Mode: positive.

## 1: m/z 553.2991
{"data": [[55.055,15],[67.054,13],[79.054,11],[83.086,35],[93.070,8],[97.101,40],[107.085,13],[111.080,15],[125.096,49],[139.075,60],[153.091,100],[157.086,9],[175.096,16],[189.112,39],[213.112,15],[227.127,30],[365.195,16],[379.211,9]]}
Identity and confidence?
Tentative composition C29H45O10+. Another ion of the same compound would help confirm this. Retention 325 s.
Annotated peaks: 379.211: C21H31O6+; 365.195: C20H29O6+; 227.127: C12H19O4+; 213.112: C11H17O4+; 189.112: C9H17O4+; 175.096: C8H15O4+; 157.086: C8H13O3+; 153.091: C9H13O2+; 139.075: C8H11O2+; 125.096: C8H13O+; 111.080: C7H11O+; 107.085: C8H11+; 97.101: C7H13+; 93.070: C7H9+; 83.086: C6H11+; 79.054: C6H7+; 67.054: C5H7+; 55.055: C4H7+

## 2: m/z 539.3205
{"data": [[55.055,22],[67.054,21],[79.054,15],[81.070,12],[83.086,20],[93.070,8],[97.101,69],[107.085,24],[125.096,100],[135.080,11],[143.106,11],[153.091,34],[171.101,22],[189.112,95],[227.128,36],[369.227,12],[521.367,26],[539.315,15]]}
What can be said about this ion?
Tentative composition C29H47O9+. Another ion of the same compound would help confirm this. Retention 330 s.
Annotated peaks: 539.315: precursor; 369.227: C20H33O6+; 227.128: C12H19O4+; 189.112: C9H17O4+; 171.101: C9H15O3+; 153.091: C9H13O2+; 143.106: C8H15O2+; 135.080: C9H11O+; 125.096: C8H13O+; 107.085: C8H11+; 97.101: C7H13+; 93.070: C7H9+; 83.086: C6H11+; 81.070: C6H9+; 79.054: C6H7+; 67.054: C5H7+; 55.055: C4H7+

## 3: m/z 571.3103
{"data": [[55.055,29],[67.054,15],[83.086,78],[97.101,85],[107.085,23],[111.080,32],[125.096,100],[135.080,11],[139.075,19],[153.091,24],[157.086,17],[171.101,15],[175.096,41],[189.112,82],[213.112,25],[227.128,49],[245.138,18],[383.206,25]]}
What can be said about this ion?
Ion C29H47O11+, likely [M+H]+ of C29H46O11; structure open. Retention 326 s.
Annotated peaks: 383.206: C20H31O7+; 245.138: C12H21O5+; 227.128: C12H19O4+; 213.112: C11H17O4+; 189.112: C9H17O4+; 175.096: C8H15O4+; 171.101: C9H15O3+; 157.086: C8H13O3+; 153.091: C9H13O2+; 139.075: C8H11O2+; 135.080: C9H11O+; 125.096: C8H13O+; 111.080: C7H11O+; 107.085: C8H11+; 97.101: C7H13+; 83.086: C6H11+; 67.054: C5H7+; 55.055: C4H7+

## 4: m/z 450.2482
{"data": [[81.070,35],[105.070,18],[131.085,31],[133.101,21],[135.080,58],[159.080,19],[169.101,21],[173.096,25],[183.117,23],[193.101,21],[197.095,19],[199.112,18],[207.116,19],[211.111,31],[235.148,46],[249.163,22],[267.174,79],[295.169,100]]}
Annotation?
Ion C24H36NO7+, likely [M+NH4]+ of C24H32O7; structure open. Retention 333 s.
Annotated peaks: 267.174: C19H23O+; 235.148: C18H19+; 211.111: C15H15O+; 207.116: C16H15+; 199.112: C14H15O+; 197.095: C14H13O+; 193.101: C15H13+; 183.117: C14H15+; 173.096: C12H13O+; 169.101: C13H13+; 159.080: C11H11O+; 135.080: C9H11O+; 133.101: C10H13+; 131.085: C10H11+; 105.070: C8H9+; 81.070: C6H9+

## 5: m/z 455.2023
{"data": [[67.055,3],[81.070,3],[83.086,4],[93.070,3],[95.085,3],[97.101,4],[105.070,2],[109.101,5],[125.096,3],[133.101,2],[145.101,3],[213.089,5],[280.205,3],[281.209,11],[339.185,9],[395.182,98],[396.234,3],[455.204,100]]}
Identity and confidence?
Ion C24H32NaO7+, likely [M+Na]+ of C24H32O7; structure open. Another ion of the same compound would help confirm this. Retention 334 s.
Annotated peaks: 455.204: precursor; 395.182: C22H28NaO5+ (loss of C2H4O2); 213.089: C12H14NaO2+; 109.101: C8H13+; 97.101: C7H13+; 83.086: C6H11+

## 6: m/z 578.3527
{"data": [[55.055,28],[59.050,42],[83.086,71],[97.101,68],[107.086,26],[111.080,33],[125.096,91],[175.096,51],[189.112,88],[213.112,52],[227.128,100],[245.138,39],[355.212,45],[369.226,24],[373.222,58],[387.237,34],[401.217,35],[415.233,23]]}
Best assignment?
Tentative composition C28H52NO11+. Retention 319 s.
Annotated peaks: 415.233: C21H35O8+; 401.217: C20H33O8+; 387.237: C20H35O7+; 373.222: C19H33O7+; 369.226: C20H33O6+; 355.212: C19H31O6+; 245.138: C12H21O5+; 227.128: C12H19O4+; 213.112: C11H17O4+; 189.112: C9H17O4+; 175.096: C8H15O4+; 125.096: C8H13O+; 111.080: C7H11O+; 107.086: C8H11+; 97.101: C7H13+; 83.086: C6H11+; 59.050: C3H7O+; 55.055: C4H7+

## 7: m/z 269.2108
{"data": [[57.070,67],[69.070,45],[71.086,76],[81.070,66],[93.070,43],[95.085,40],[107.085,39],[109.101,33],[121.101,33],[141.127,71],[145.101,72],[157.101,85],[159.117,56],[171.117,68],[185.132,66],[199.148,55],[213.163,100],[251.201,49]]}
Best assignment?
Tentative composition C16H29O3+. Retention 327 s.
Annotated peaks: 251.201: C16H27O2+ (loss of H2O); 199.148: C15H19+ (loss of CH10O3); 185.132: C14H17+ (loss of C2H12O3); 171.117: C13H15+ (loss of C3H14O3); 145.101: C11H13+; 141.127: C9H17O+; 121.101: C9H13+; 109.101: C8H13+; 107.085: C8H11+; 95.085: C7H11+; 93.070: C7H9+; 81.070: C6H9+; 71.086: C5H11+; 69.070: C5H9+; 57.070: C4H9+

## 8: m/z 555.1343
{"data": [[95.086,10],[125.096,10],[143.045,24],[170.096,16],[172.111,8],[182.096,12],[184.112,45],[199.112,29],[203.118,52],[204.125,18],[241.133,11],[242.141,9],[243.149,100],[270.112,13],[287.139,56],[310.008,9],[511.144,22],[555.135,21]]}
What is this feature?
Mass differences fit CO2 to 511.144. Low-mass fragments fit 172.111 C12H14N+, 170.096 C12H12N+, 143.045 C5H7N2O3+, 125.096 C8H13O+, 95.086 C7H11+. Retention 340 s.

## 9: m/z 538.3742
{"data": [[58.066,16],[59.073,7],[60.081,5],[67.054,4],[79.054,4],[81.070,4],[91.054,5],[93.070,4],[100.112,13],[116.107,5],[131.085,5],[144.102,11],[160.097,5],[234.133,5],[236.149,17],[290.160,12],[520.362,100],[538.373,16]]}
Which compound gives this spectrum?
Tentative composition C30H52NO7+. The call may need more than this one scan. Retention 328 s.
Possible structures for C30H51NO7 [M+H]+ (probability): LDGCC 20:4, CCC=CCC=CCC=CCC=CCCCCCCC(=O)OCC(O)COC(OCC[N+](C)(C)C)C(=O)[O-] (19%); other (81%)
Annotated peaks: 538.373: precursor; 520.362: C30H50NO6+ (loss of H2O); 290.160: C13H24NO6+; 236.149: C10H22NO5+; 234.133: C10H20NO5+; 160.097: C7H14NO3+; 144.102: C7H14NO2+; 131.085: C10H11+; 116.107: C6H14NO+; 100.112: C6H14N+; 91.054: C7H7+; 81.070: C6H9+; 79.054: C6H7+; 67.054: C5H7+; 60.081: C3H10N+; 58.066: C3H8N+

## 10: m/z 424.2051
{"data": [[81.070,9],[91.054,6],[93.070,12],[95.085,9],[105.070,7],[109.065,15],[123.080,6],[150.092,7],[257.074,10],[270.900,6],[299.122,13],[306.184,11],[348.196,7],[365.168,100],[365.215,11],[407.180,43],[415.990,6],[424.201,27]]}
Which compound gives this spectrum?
Low-mass fragments fit 109.065 C7H9O+, 105.070 C8H9+, 95.085 C7H11+, 93.070 C7H9+, 91.054 C7H7+, 81.070 C6H9+. Retention 347 s.

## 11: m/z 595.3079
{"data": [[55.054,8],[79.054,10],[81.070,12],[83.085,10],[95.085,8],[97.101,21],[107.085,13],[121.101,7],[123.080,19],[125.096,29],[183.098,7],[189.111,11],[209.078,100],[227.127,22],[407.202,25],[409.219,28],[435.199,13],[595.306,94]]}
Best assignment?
Low-mass fragments fit 125.096 C8H13O+, 123.080 C8H11O+, 107.085 C8H11+, 97.101 C7H13+, 95.085 C7H11+, 83.085 C6H11+, 81.070 C6H9+, 79.054 C6H7+, 55.054 C4H7+. Retention 321 s.

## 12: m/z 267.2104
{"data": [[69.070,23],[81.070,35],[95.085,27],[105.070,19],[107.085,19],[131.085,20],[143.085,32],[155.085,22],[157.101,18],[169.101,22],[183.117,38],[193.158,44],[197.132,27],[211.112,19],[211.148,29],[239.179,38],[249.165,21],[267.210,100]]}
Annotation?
Composition C20H27+; not identified further. Retention 355 s.
Annotated peaks: 267.210: precursor; 239.179: C18H23+ (loss of C2H4); 211.148: C16H19+ (loss of C4H8); 197.132: C15H17+ (loss of C5H10); 183.117: C14H15+ (loss of C6H12); 169.101: C13H13+ (loss of C7H14); 157.101: C12H13+; 155.085: C12H11+; 143.085: C11H11+; 131.085: C10H11+; 107.085: C8H11+; 105.070: C8H9+; 95.085: C7H11+; 81.070: C6H9+; 69.070: C5H9+

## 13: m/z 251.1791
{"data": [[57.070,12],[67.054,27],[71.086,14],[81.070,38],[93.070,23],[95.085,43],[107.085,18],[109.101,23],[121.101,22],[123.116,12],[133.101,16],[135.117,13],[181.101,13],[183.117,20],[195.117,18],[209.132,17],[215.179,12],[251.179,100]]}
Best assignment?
Composition C19H23+; not identified further. This scan alone may not settle the call. Retention 343 s.
Annotated peaks: 251.179: precursor; 209.132: C16H17+ (loss of C3H6); 195.117: C15H15+ (loss of C4H8); 183.117: C14H15+ (loss of C5H8); 181.101: C14H13+ (loss of C5H10); 135.117: C10H15+; 133.101: C10H13+; 123.116: C9H15+; 121.101: C9H13+; 109.101: C8H13+; 107.085: C8H11+; 95.085: C7H11+; 93.070: C7H9+; 81.070: C6H9+; 71.086: C5H11+; 67.054: C5H7+; 57.070: C4H9+

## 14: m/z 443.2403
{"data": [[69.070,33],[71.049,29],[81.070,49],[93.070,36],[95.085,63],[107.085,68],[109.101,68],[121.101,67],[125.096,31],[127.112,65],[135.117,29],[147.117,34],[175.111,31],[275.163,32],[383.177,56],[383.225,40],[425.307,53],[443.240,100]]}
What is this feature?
Tentative composition C24H36NaO6+. Retention 324 s.
Annotated peaks: 443.240: precursor; 275.163: C17H23O3+; 175.111: C12H15O+; 147.117: C11H15+; 135.117: C10H15+; 127.112: C8H15O+; 125.096: C8H13O+; 121.101: C9H13+; 109.101: C8H13+; 107.085: C8H11+; 95.085: C7H11+; 93.070: C7H9+; 81.070: C6H9+; 71.049: C4H7O+; 69.070: C5H9+

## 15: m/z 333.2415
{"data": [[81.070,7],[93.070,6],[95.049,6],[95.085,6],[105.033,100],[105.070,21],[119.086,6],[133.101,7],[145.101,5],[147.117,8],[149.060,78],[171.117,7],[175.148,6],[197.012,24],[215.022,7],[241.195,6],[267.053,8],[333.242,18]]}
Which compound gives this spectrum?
Tentative composition C21H33O3+. This scan alone may not settle the call. Retention 351 s.
Annotated peaks: 333.242: precursor; 241.195: C18H25+ (loss of C3H8O3); 175.148: C13H19+; 171.117: C13H15+; 149.060: C9H9O2+; 147.117: C11H15+; 145.101: C11H13+; 133.101: C10H13+; 119.086: C9H11+; 105.070: C8H9+; 105.033: C7H5O+; 95.085: C7H11+; 95.049: C6H7O+; 93.070: C7H9+; 81.070: C6H9+

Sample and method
Source given for the study: environmental samples
MS platform: Q Exactive
Sample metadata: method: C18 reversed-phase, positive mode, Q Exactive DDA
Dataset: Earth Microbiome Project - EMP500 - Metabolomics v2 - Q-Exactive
